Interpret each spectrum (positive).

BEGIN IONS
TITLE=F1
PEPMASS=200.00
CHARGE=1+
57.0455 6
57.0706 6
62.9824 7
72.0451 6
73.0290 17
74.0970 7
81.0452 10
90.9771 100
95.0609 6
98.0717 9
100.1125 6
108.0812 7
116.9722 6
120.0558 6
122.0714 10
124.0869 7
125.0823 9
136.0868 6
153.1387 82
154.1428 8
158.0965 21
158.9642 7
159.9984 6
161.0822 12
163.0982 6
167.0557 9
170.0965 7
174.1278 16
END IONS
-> Fragments with one fitting formula: 73.0290 C3H5O2+. It comes off at 11.4 min.

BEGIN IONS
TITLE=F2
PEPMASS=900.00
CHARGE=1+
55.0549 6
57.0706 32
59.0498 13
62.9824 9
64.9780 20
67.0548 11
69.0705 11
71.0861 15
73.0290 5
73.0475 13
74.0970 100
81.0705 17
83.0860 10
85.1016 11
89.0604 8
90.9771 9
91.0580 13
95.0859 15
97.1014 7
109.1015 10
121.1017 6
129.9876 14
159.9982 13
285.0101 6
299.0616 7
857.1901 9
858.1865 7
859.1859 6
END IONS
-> Fragments with one fitting formula: 121.1017 C9H13+, 109.1015 C8H13+, 97.1014 C7H13+, 95.0859 C7H11+, 89.0604 C4H9O2+, 85.1016 C6H13+, 83.0860 C6H11+, 81.0705 C6H9+, 74.0970 C4H12N+, 73.0290 C3H5O2+, 71.0861 C5H11+, 69.0705 C5H9+, 67.0548 C5H7+. It comes off at 11.4 min.

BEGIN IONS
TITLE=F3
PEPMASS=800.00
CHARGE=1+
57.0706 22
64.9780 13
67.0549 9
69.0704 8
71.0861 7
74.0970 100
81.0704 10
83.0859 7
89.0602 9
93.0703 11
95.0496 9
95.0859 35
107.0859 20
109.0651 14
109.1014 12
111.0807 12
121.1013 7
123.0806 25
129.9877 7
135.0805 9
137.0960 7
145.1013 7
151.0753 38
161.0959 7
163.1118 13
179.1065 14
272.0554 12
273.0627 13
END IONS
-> Fragments with one fitting formula: 163.1118 C11H15O+, 161.0959 C11H13O+, 145.1013 C11H13+, 137.0960 C9H13O+, 135.0805 C9H11O+, 123.0806 C8H11O+, 121.1013 C9H13+, 111.0807 C7H11O+, 109.1014 C8H13+, 109.0651 C7H9O+, 107.0859 C8H11+, 95.0859 C7H11+, 95.0496 C6H7O+, 93.0703 C7H9+, 89.0602 C4H9O2+, 83.0859 C6H11+, 81.0704 C6H9+, 74.0970 C4H12N+, 71.0861 C5H11+, 69.0704 C5H9+, 67.0549 C5H7+. It comes off at 11.3 min.

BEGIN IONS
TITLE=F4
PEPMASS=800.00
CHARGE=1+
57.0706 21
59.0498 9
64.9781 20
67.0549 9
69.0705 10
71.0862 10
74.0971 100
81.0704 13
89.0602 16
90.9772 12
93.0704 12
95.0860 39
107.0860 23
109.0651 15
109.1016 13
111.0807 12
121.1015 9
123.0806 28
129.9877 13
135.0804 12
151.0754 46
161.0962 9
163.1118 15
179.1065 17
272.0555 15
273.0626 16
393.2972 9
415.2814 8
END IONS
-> Fragments with one fitting formula: 163.1118 C11H15O+, 135.0804 C9H11O+, 123.0806 C8H11O+, 121.1015 C9H13+, 111.0807 C7H11O+, 109.1016 C8H13+, 109.0651 C7H9O+, 107.0860 C8H11+, 95.0860 C7H11+, 93.0704 C7H9+, 89.0602 C4H9O2+, 81.0704 C6H9+, 74.0971 C4H12N+, 71.0862 C5H11+, 69.0705 C5H9+, 67.0549 C5H7+. Often a marker: 89.0602 (polyethylene glycol unit); isomers are possible. It comes off at 11.4 min.

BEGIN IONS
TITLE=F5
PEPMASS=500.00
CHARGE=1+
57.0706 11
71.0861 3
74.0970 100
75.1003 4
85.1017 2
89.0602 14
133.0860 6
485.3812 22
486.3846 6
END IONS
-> Fragments with one fitting formula: 133.0860 C6H13O3+, 89.0602 C4H9O2+, 74.0970 C4H12N+. It comes off at 11.4 min.

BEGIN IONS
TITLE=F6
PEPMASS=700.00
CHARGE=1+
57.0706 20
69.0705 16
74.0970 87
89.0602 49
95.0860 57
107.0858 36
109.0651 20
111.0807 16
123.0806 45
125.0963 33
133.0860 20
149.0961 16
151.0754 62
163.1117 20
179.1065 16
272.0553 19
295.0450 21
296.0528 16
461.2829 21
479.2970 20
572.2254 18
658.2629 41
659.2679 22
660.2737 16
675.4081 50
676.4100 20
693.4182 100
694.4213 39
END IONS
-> Fragments with one fitting formula: 163.1117 C11H15O+, 149.0961 C10H13O+, 133.0860 C6H13O3+, 125.0963 C8H13O+, 123.0806 C8H11O+, 111.0807 C7H11O+, 109.0651 C7H9O+, 107.0858 C8H11+, 95.0860 C7H11+, 89.0602 C4H9O2+, 74.0970 C4H12N+, 69.0705 C5H9+. Often a marker: 133.0860 (polyethylene glycol unit), 89.0602 (polyethylene glycol unit); isomers are possible. It comes off at 11.3 min.

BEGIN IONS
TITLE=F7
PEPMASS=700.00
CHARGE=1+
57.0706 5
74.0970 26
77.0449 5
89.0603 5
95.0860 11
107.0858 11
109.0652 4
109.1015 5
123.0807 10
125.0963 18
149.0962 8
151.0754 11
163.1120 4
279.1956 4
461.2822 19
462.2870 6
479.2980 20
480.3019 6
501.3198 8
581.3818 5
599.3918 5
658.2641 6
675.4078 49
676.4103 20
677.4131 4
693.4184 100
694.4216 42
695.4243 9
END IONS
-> Fragments with one fitting formula: 149.0962 C10H13O+, 125.0963 C8H13O+, 123.0807 C8H11O+, 107.0858 C8H11+, 95.0860 C7H11+, 74.0970 C4H12N+. It comes off at 11.4 min.

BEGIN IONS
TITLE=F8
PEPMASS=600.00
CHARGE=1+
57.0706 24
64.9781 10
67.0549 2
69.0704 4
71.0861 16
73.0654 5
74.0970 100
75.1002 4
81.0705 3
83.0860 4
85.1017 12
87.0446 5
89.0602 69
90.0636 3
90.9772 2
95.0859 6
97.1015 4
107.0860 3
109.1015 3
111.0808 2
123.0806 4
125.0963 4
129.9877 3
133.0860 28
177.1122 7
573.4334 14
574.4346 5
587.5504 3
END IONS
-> Fragments with one fitting formula: 133.0860 C6H13O3+, 95.0859 C7H11+, 89.0602 C4H9O2+, 85.1017 C6H13+, 74.0970 C4H12N+, 71.0861 C5H11+. Often a marker: 133.0860 (polyethylene glycol unit), 89.0602 (polyethylene glycol unit); isomers are possible. It comes off at 11.3 min.

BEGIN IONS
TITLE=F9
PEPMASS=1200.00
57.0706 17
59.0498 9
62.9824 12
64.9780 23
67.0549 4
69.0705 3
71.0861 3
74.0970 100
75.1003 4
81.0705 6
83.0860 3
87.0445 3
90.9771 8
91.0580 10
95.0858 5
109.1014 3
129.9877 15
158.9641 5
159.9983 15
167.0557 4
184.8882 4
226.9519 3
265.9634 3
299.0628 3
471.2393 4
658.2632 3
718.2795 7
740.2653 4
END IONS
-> Fragments with one fitting formula: 95.0858 C7H11+, 81.0705 C6H9+, 74.0970 C4H12N+, 59.0498 C3H7O+. It comes off at 11.4 min.

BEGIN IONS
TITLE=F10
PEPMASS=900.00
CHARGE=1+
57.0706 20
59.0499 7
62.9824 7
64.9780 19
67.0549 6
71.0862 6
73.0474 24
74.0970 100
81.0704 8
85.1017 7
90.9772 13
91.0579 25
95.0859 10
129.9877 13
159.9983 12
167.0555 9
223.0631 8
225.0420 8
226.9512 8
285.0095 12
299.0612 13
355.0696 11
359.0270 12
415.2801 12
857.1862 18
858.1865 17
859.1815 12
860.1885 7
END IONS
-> Fragments with one fitting formula: 95.0859 C7H11+, 85.1017 C6H13+, 81.0704 C6H9+, 74.0970 C4H12N+, 71.0862 C5H11+. It comes off at 11.4 min.

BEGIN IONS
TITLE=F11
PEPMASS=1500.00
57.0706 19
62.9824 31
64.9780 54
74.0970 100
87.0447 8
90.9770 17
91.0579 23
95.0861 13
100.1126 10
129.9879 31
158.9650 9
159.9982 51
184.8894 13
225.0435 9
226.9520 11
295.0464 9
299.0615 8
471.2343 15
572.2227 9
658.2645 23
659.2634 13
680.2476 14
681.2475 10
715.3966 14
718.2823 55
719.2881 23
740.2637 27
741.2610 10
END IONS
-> Fragments with one fitting formula: 100.1126 C6H14N+, 95.0861 C7H11+, 87.0447 C4H7O2+, 74.0970 C4H12N+. It comes off at 11.4 min.

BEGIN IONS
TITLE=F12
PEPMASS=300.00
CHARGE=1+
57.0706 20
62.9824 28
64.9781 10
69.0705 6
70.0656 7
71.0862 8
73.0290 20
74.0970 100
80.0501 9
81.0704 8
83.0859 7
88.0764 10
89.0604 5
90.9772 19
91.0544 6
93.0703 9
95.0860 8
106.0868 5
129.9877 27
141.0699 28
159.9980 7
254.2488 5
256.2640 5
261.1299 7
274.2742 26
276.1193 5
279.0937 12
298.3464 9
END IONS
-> Fragments with one fitting formula: 95.0860 C7H11+, 93.0703 C7H9+, 91.0544 C7H7+, 89.0604 C4H9O2+, 88.0764 C4H10NO+, 83.0859 C6H11+, 81.0704 C6H9+, 80.0501 C5H6N+, 74.0970 C4H12N+, 73.0290 C3H5O2+, 71.0862 C5H11+, 70.0656 C4H8N+, 69.0705 C5H9+. It comes off at 11.3 min.

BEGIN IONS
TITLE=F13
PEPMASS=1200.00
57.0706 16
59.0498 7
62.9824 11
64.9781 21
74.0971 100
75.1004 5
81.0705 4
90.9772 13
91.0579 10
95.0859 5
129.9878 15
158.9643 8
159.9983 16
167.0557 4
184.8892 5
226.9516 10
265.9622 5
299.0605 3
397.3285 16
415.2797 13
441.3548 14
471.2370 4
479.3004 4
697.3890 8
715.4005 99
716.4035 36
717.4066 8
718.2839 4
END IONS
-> Fragments with one fitting formula: 74.0971 C4H12N+, 59.0498 C3H7O+. It comes off at 11.4 min.

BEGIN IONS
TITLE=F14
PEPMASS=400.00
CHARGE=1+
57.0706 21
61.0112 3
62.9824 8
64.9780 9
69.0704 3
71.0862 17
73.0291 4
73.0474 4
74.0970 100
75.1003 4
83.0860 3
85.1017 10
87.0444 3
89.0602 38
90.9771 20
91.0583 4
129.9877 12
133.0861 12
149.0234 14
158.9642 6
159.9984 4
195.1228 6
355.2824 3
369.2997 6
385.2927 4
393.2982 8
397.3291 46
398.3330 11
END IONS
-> Likely inorganic or metal-containing ion. This scan alone may not settle the call. It comes off at 11.4 min.

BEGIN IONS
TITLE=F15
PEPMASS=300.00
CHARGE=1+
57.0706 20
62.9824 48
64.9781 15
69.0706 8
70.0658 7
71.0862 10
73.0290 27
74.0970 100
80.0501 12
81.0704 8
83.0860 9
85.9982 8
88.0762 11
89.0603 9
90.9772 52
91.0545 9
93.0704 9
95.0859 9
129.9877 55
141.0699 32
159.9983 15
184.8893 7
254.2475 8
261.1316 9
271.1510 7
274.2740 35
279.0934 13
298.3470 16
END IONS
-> Fragments with one fitting formula: 95.0859 C7H11+, 93.0704 C7H9+, 91.0545 C7H7+, 89.0603 C4H9O2+, 88.0762 C4H10NO+, 83.0860 C6H11+, 81.0704 C6H9+, 80.0501 C5H6N+, 74.0970 C4H12N+, 73.0290 C3H5O2+, 71.0862 C5H11+. It comes off at 11.4 min.

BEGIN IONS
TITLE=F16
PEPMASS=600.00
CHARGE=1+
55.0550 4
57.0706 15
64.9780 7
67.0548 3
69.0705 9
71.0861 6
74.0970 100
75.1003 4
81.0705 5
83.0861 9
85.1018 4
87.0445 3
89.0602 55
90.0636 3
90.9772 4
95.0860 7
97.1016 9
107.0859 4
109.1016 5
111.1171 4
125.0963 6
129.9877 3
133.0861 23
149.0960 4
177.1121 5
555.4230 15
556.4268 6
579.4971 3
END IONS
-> Fragments with one fitting formula: 133.0861 C6H13O3+, 125.0963 C8H13O+, 97.1016 C7H13+, 95.0860 C7H11+, 89.0602 C4H9O2+, 83.0861 C6H11+, 81.0705 C6H9+, 74.0970 C4H12N+, 71.0861 C5H11+, 69.0705 C5H9+. Often a marker: 133.0861 (polyethylene glycol unit), 89.0602 (polyethylene glycol unit); isomers are possible. It comes off at 11.4 min.

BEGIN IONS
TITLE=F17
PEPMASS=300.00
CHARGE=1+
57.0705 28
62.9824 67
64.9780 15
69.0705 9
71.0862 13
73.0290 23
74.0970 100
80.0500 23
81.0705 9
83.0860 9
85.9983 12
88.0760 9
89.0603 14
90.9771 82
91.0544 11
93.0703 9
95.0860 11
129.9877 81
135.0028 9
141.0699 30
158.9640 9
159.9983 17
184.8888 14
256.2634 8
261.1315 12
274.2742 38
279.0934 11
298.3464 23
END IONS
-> Fragments with one fitting formula: 95.0860 C7H11+, 93.0703 C7H9+, 91.0544 C7H7+, 89.0603 C4H9O2+, 88.0760 C4H10NO+, 83.0860 C6H11+, 81.0705 C6H9+, 80.0500 C5H6N+, 74.0970 C4H12N+, 73.0290 C3H5O2+, 71.0862 C5H11+, 69.0705 C5H9+. It comes off at 11.4 min.

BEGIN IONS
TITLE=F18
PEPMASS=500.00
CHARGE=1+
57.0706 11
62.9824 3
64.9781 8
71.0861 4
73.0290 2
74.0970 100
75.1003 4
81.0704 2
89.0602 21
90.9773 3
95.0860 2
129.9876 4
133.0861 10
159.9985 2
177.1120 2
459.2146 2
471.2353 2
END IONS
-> Fragments with one fitting formula: 133.0861 C6H13O3+, 89.0602 C4H9O2+, 74.0970 C4H12N+. Often a marker: 89.0602 (polyethylene glycol unit); isomers are possible. It comes off at 11.3 min.

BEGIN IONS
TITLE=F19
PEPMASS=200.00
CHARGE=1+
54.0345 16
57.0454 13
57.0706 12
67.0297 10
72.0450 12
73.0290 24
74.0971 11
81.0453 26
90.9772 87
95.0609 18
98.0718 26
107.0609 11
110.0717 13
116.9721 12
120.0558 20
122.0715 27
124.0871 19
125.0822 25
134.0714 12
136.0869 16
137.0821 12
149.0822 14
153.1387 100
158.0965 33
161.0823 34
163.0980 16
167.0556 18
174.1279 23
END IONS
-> Fragments with one fitting formula: 73.0290 C3H5O2+. It comes off at 11.4 min.

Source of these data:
Instrument: Q Exactive HF
Preparation in this study: Natural product mixture at 5 ug/mL; Q Exactive HF; acquisition modes DDA, DIA (SWATH-like) and AIF.
Study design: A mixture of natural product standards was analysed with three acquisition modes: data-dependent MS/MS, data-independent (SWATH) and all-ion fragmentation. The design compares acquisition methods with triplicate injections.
Sample: run type: standard; material: mixture of natural product standards; method: data-independent acquisition (DIA/SWATH), Q Exactive HF; dose: 5 ug/mL
Title: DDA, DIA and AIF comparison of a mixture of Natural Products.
Keywords: DDA MS/MS, DIA, AIF, Natural Products
